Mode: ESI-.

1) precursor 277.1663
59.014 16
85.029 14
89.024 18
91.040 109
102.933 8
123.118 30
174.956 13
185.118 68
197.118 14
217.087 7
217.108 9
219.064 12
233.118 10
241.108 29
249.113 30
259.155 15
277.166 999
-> Tentative composition C13H25O6-. Confidence 0.60. Collision energy 15.
Peak assignments: 59.014 C2H3O2-; 85.029 C4H5O2-; 89.024 C3H5O3-; 91.040 C3H7O3-; 123.118 C9H15-; 185.118 C10H17O3- (loss of C3H8O3); 197.118 C11H17O3- (loss of C2H8O3); 217.108 C10H17O5- (loss of C3H8O); 259.155 C13H23O5- (loss of H2O); 277.166 C13H25O6- (precursor)

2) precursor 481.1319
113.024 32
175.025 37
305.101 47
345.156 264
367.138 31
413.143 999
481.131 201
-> Ranked ion formulas (unconfirmed): C17H25N2O14-, score 0.36. Collision energy 15.

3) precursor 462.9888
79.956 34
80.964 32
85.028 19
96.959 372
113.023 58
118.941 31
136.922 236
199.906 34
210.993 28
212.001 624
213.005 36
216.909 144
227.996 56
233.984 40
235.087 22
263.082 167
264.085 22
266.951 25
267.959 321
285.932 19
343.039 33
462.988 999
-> Likely inorganic or metal-containing ion. Confidence 0.80. Collision energy 30.

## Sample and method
Source given for the study: Homo sapiens
Title: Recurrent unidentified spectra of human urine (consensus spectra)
